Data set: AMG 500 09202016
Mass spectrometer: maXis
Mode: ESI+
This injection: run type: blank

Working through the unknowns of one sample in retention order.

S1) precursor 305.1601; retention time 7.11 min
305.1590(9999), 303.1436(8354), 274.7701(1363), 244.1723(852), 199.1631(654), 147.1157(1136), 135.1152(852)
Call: Candidate ion formulas, none certain: C14H25O7+ (51% of fragment height).

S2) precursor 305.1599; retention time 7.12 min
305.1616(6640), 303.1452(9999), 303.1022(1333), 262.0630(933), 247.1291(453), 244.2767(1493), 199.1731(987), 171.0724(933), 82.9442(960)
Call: Candidate ion formulas, none certain: C14H25O7+ (31% of fragment height).

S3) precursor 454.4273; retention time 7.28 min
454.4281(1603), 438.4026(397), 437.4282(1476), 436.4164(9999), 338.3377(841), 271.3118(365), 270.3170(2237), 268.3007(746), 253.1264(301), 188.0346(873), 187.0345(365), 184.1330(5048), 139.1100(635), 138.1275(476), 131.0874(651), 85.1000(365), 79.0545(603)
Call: Tentatively 10-(octadecylamino)-10-oxodecanoic acid, CCCCCCCCCCCCCCCCCCNC(=O)CCCCCCCCC(=O)O or a related isomer (C28H55NO3, [M+H]+). Likely class: Fatty Acyls. Estimated probability 0.61.
Peak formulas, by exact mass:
m/z 79.0545 C6H7+
m/z 138.1275 C9H16N+
m/z 184.1330 C10H18NO2+
m/z 268.3007 C18H38N+
m/z 436.4164 C28H54NO2+ (loss of H2O)
m/z 454.4281 C28H56NO3+ (precursor)
Chance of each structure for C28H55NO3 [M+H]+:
10-(octadecylamino)-10-oxodecanoic acid, CCCCCCCCCCCCCCCCCCNC(=O)CCCCCCCCC(=O)O: 61%
other: 39%

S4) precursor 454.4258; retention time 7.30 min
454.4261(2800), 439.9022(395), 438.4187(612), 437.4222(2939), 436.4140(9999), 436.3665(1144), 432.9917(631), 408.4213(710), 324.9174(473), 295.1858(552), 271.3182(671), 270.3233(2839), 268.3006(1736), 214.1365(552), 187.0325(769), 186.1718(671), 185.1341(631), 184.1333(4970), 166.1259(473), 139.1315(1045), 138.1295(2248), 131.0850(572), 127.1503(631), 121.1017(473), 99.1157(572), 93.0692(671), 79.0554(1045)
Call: Best ion formula, uncertain: C28H56NO3+. A better scan would help confirm this. Estimated probability 0.88.
Peak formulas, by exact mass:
m/z 93.0692 C7H9+
m/z 99.1157 C7H15+
m/z 121.1017 C9H13+
m/z 131.0850 C10H11+
m/z 184.1333 C10H18NO2+
m/z 268.3006 C18H38N+
m/z 408.4213 C27H54NO+ (loss of CH2O2)
m/z 436.4140 C28H54NO2+ (loss of H2O)
m/z 454.4261 C28H56NO3+ (precursor)

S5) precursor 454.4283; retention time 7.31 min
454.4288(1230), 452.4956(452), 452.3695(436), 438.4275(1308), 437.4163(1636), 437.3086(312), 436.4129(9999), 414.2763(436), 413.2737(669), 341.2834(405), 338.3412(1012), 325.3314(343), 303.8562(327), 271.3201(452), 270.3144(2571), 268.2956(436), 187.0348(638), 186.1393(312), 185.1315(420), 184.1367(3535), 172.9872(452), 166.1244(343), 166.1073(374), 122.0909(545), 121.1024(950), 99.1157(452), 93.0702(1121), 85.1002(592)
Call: Best ion formula, uncertain: C28H56NO3+. A better scan would help confirm this. Estimated probability 0.87.
Peak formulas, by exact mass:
m/z 85.1002 C6H13+
m/z 93.0702 C7H9+
m/z 99.1157 C7H15+
m/z 185.1315 C14H17+
m/z 270.3144 C18H40N+
m/z 338.3412 C22H44NO+
m/z 436.4129 C28H54NO2+ (loss of H2O)
m/z 454.4288 C28H56NO3+ (precursor)

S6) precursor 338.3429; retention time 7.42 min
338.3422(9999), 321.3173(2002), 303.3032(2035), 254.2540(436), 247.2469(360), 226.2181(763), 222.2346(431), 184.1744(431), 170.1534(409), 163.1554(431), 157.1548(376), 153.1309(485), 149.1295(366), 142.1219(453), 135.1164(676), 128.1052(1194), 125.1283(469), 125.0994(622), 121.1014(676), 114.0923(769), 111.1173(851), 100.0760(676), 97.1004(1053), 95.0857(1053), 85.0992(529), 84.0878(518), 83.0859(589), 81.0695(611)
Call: Likely the lipid FA 22:1 amide (C22H43NO, [M+H]+). Estimated probability 0.77.
Peak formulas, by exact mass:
m/z 81.0695 C6H9+
m/z 83.0859 C6H11+
m/z 95.0857 C7H11+
m/z 97.1004 C7H13+
m/z 100.0760 C5H10NO+
m/z 111.1173 C8H15+
m/z 114.0923 C6H12NO+
m/z 121.1014 C9H13+
m/z 135.1164 C10H15+
m/z 142.1219 C8H16NO+
m/z 170.1534 C10H20NO+
m/z 303.3032 C22H39+ (loss of H2O + NH3)
m/z 338.3422 C22H44NO+ (precursor)

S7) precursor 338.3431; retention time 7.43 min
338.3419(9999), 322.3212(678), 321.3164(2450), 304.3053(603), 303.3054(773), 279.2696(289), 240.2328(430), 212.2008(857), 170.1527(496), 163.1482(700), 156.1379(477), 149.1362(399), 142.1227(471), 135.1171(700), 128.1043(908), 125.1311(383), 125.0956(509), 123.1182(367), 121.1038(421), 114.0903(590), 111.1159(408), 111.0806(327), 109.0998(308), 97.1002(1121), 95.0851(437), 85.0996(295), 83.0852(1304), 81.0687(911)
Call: Likely formula C22H43NO ([M+H]+, ion C22H44NO+). Likely class: Fatty Acyls. Estimated probability 0.92.
Peak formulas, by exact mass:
m/z 81.0687 C6H9+
m/z 83.0852 C6H11+
m/z 95.0851 C7H11+
m/z 97.1002 C7H13+
m/z 111.0806 C7H11O+
m/z 111.1159 C8H15+
m/z 114.0903 C6H12NO+
m/z 125.0956 C8H13O+
m/z 135.1171 C10H15+
m/z 142.1227 C8H16NO+
m/z 156.1379 C9H18NO+
m/z 163.1482 C12H19+
m/z 170.1527 C10H20NO+
m/z 212.2008 C13H26NO+
m/z 240.2328 C15H30NO+ (loss of C7H14)
m/z 279.2696 C19H35O+ (loss of C3H9N)
m/z 303.3054 C22H39+ (loss of H2O + NH3)
m/z 321.3164 C22H41O+ (loss of NH3)
m/z 338.3419 C22H44NO+ (precursor)

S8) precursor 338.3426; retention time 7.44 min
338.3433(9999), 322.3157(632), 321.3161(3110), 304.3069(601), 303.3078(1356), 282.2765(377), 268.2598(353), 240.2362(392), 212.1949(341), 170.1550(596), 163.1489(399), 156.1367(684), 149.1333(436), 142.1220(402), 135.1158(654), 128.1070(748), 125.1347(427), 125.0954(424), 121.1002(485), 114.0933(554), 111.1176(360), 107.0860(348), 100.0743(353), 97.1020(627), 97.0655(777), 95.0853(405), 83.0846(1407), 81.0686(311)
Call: A weak lead: FA 22:1 amide, C22H43NO, [M+H]+. Estimated probability 0.53.
Peak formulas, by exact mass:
m/z 83.0846 C6H11+
m/z 95.0853 C7H11+
m/z 97.0655 C6H9O+
m/z 97.1020 C7H13+
m/z 107.0860 C8H11+
m/z 111.1176 C8H15+
m/z 121.1002 C9H13+
m/z 125.0954 C8H13O+
m/z 128.1070 C7H14NO+
m/z 135.1158 C10H15+
m/z 142.1220 C8H16NO+
m/z 149.1333 C11H17+
m/z 163.1489 C12H19+
m/z 321.3161 C22H41O+ (loss of NH3)
m/z 338.3433 C22H44NO+ (precursor)

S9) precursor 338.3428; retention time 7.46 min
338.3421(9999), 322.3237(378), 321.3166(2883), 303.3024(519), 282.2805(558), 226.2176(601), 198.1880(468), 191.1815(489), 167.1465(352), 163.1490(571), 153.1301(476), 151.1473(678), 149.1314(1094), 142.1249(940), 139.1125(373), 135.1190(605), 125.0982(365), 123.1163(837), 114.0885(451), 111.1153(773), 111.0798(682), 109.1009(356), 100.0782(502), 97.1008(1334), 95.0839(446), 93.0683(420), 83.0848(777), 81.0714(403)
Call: A weak lead: FA 22:1 amide, C22H43NO, [M+H]+. Estimated probability 0.57.
Peak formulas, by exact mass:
m/z 83.0848 C6H11+
m/z 97.1008 C7H13+
m/z 109.1009 C8H13+
m/z 111.0798 C7H11O+
m/z 123.1163 C9H15+
m/z 139.1125 C9H15O+
m/z 149.1314 C11H17+
m/z 151.1473 C11H19+
m/z 163.1490 C12H19+
m/z 226.2176 C14H28NO+
m/z 282.2805 C18H36NO+ (loss of C4H8)
m/z 303.3024 C22H39+ (loss of H2O + NH3)
m/z 321.3166 C22H41O+ (loss of NH3)
m/z 338.3421 C22H44NO+ (precursor)

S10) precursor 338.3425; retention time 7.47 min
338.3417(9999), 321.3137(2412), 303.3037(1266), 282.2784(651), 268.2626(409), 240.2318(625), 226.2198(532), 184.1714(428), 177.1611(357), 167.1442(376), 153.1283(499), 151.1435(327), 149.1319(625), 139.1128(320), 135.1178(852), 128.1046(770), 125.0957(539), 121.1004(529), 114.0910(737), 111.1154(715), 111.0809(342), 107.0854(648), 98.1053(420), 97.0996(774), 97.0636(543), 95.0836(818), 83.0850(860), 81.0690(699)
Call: A weak lead: FA 22:1 amide, C22H43NO, [M+H]+. Estimated probability 0.57.
Peak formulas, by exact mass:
m/z 81.0690 C6H9+
m/z 83.0850 C6H11+
m/z 97.0636 C6H9O+
m/z 107.0854 C8H11+
m/z 111.0809 C7H11O+
m/z 114.0910 C6H12NO+
m/z 121.1004 C9H13+
m/z 125.0957 C8H13O+
m/z 149.1319 C11H17+
m/z 240.2318 C15H30NO+ (loss of C7H14)
m/z 268.2626 C17H34NO+ (loss of C5H10)
m/z 282.2784 C18H36NO+ (loss of C4H8)
m/z 303.3037 C22H39+ (loss of H2O + NH3)
m/z 321.3137 C22H41O+ (loss of NH3)
m/z 338.3417 C22H44NO+ (precursor)

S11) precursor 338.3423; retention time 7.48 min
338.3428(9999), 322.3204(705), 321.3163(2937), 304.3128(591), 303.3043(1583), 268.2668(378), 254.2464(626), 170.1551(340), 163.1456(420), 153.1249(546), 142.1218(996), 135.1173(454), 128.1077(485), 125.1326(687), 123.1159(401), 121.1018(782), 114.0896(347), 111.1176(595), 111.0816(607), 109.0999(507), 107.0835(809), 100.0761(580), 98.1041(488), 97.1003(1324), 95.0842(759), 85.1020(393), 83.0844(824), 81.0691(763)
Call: Likely formula C22H43NO ([M+H]+, ion C22H44NO+). Estimated probability 0.87.
Peak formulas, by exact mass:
m/z 81.0691 C6H9+
m/z 83.0844 C6H11+
m/z 85.1020 C6H13+
m/z 97.1003 C7H13+
m/z 100.0761 C5H10NO+
m/z 111.1176 C8H15+
m/z 121.1018 C9H13+
m/z 123.1159 C9H15+
m/z 125.1326 C9H17+
m/z 128.1077 C7H14NO+
m/z 135.1173 C10H15+
m/z 142.1218 C8H16NO+
m/z 254.2464 C16H32NO+ (loss of C6H12)
m/z 303.3043 C22H39+ (loss of H2O + NH3)
m/z 321.3163 C22H41O+ (loss of NH3)
m/z 338.3428 C22H44NO+ (precursor)

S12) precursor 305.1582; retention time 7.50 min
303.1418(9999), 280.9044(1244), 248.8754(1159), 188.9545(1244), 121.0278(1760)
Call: Candidate ion formulas, none certain: C14H25O7+ (58% of fragment height).

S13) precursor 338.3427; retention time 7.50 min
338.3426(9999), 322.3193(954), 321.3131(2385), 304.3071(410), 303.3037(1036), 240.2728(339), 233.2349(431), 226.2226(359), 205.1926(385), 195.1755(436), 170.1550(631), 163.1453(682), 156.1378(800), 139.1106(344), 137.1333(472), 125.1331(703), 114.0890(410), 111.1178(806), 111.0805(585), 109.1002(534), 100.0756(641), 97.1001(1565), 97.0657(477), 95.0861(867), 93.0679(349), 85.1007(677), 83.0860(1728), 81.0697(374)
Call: A weak lead: FA 22:1 amide, C22H43NO, [M+H]+. Estimated probability 0.65.
Peak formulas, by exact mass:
m/z 81.0697 C6H9+
m/z 83.0860 C6H11+
m/z 85.1007 C6H13+
m/z 95.0861 C7H11+
m/z 97.0657 C6H9O+
m/z 97.1001 C7H13+
m/z 100.0756 C5H10NO+
m/z 109.1002 C8H13+
m/z 111.0805 C7H11O+
m/z 125.1331 C9H17+
m/z 137.1333 C10H17+
m/z 139.1106 C9H15O+
m/z 156.1378 C9H18NO+
m/z 303.3037 C22H39+ (loss of H2O + NH3)
m/z 321.3131 C22H41O+ (loss of NH3)
m/z 338.3426 C22H44NO+ (precursor)

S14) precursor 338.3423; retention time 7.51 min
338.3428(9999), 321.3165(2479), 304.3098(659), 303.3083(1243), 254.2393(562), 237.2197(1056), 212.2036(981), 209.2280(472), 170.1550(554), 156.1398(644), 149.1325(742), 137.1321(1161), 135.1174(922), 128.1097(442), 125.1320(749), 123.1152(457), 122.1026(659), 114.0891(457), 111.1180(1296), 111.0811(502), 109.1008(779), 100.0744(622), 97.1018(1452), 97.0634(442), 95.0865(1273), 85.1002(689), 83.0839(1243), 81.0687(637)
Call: A weak lead: FA 22:1 amide, C22H43NO, [M+H]+.

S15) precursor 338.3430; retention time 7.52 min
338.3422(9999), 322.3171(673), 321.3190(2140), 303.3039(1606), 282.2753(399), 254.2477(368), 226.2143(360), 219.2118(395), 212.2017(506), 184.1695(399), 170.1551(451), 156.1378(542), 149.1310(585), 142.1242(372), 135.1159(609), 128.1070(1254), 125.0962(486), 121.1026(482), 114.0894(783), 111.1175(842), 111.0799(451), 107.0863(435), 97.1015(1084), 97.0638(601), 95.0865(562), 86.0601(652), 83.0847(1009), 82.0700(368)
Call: The ion is C22H44NO+.
